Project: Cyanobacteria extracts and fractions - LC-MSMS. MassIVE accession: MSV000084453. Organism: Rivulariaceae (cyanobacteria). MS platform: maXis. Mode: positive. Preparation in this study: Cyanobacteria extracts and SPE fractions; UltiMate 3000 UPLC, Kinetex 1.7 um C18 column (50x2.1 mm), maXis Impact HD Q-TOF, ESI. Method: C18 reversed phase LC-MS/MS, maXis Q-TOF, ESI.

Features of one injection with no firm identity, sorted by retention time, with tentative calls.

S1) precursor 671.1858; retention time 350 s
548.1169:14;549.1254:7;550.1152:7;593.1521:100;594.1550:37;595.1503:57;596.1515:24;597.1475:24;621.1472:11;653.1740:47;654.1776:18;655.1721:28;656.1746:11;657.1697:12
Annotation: Not annotated.

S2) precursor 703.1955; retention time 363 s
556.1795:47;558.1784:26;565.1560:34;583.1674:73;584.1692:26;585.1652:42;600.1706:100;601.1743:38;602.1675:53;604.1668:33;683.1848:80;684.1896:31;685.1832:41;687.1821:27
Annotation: Candidate ion formulas, none certain: C28H33F2N4O15+ (score 0.71, explains 96%). Top candidate: [M+H]+ of C28H32F2N4O15. Under C28H33F2N4O15+: peaks explained: 685.1832 C28H31F2N4O14+, 683.1848 C28H32FN4O15+, 604.1668 C25H31FNO15+. Mass differences fit HF to 683.1848.

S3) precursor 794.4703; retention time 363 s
308.1352:3 (C12H22NO8+);380.1601:16;381.1638:3;562.3695:4;616.3831:6 (C33H55NNaO8+);617.3870:2;634.3931:65;635.3969:26;636.3992:5;722.4475:4;776.4596:3 (C40H67NNaO12+ (loss of H2O));794.4700:100 (precursor)
Annotation: Best ion formula, uncertain: C40H69NNaO13+.

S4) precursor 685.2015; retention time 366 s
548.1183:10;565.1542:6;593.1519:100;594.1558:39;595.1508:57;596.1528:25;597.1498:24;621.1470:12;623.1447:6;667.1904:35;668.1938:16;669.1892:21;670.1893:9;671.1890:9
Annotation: Candidate ion formulas, none certain: C29H34N4NaO14+ (score 0.14, explains 91%); C24H38N4O17P+ (score 0.09, explains 91%).

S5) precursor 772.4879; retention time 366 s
165.1417:7;183.1529:19;247.2271:8 (C14H31O3+);275.2236:15;293.2354:19;302.1472:40;303.1516:7;362.2966:13;412.2254:13 (C28H30NO2+);576.3910:18 (C33H54NO7+);577.3948:7;594.4000:100 (C33H56NO8+);595.4023:40;596.4049:8
Annotation: Best ion formula, uncertain: C40H70NO13+. This ion alone may not settle the call.

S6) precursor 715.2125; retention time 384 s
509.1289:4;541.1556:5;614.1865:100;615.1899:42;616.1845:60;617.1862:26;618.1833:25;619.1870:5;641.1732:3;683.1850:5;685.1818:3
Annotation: Candidate ion formulas, none certain: C25H40N4O18P+ (score 0.11, explains 100%).

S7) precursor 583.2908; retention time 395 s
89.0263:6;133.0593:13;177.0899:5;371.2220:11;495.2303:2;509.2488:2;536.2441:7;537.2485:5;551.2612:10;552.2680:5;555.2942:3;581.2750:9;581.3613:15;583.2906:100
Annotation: Mass differences fit CH4O to 551.2612.

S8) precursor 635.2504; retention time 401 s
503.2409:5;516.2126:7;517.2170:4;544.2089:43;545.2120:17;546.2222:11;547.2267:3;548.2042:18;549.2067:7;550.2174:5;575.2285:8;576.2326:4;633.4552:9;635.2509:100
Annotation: Candidate ion formulas, none certain: C28H44O14P+ (score 0.09, explains 94%).

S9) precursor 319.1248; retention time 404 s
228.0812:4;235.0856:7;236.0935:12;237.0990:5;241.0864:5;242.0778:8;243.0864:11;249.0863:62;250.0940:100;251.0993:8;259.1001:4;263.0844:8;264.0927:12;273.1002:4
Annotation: Likely metal adduct ion.

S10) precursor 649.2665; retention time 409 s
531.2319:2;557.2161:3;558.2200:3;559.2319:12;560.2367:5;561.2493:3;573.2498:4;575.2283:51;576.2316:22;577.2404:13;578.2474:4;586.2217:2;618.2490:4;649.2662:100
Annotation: Candidate ion formulas, none certain: C36H41O11+ (score 0.11, explains 97%).

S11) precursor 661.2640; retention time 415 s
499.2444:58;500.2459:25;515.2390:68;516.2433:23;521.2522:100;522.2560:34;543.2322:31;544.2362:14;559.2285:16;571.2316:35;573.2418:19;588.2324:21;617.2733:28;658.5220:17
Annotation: Candidate ion formulas, none certain: C32H41N2O13+ (score 0.14, explains 96%).

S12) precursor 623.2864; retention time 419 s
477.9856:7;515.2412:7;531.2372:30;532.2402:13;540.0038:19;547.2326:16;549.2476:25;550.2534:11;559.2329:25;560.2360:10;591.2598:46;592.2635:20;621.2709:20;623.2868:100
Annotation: Candidate ion formulas, none certain: C28H48O13P+ (score 0.43, explains 80%); C33H44NaO10+ (score 0.14, explains 80%).

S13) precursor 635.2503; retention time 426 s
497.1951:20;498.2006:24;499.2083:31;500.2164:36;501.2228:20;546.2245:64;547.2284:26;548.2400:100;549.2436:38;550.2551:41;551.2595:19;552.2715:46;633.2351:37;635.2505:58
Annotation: Candidate ion formulas, none certain: C33H40NaO11+ (score 0.15, explains 97%).

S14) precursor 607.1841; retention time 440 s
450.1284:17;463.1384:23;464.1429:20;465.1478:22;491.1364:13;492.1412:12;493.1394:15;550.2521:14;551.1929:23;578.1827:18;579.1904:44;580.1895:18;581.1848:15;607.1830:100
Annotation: No confident match or formula.

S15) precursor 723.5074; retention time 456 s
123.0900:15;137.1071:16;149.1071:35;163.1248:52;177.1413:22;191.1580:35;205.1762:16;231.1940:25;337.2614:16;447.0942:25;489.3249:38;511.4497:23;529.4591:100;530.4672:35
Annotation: Low-mass fragments fit 137.1071 C8H13N2+.
